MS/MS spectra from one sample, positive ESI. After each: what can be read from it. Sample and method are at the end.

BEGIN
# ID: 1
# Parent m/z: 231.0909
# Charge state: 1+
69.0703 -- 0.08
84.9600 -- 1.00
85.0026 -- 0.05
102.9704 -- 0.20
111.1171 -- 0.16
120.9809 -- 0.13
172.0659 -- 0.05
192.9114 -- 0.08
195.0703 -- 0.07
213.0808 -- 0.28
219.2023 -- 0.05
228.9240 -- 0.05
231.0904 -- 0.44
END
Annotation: Reads as calcium adduct ion (CaC9H19O4+). Confidence 0.54. tR 111 s.

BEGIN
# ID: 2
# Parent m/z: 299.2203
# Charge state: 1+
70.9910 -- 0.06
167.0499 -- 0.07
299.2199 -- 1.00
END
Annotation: The ion is C15H32NaO4+. Another ion of the same compound would help confirm this. tR 287 s.

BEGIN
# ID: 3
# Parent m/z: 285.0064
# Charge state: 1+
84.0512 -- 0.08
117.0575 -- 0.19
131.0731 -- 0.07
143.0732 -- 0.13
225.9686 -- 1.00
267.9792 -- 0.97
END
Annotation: Losses from the precursor: NH3 to 267.9792. tR 116 s.

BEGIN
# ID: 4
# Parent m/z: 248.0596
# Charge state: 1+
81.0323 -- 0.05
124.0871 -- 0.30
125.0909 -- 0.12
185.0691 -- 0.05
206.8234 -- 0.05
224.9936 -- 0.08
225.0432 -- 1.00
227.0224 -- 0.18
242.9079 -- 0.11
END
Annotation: Likely siloxane background ion. Confidence 0.95. tR 200 s.

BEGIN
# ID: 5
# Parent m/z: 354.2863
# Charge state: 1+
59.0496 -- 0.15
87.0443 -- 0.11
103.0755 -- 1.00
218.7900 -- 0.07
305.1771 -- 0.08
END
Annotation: Best ion formula, uncertain: C17H40NO6+. Confidence 0.52. tR 277 s.
Assigned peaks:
  59.0496 C3H7O+
  87.0443 C4H7O2+
  103.0755 C5H11O2+

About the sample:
Source: Homo sapiens
Acquired on: Q Exactive
Study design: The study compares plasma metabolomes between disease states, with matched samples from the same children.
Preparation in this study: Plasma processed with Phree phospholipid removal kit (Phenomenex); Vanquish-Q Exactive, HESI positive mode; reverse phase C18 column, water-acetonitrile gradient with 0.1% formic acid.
Sample: material: blood plasma; extract: methanol-water 4:1; clinical group: convalescent (healthy); method: C18 reverse phase, positive mode, Q Exactive
Dataset: Kawasaki Disease - Blood Plasma - Untargeted LC-MS
MassIVE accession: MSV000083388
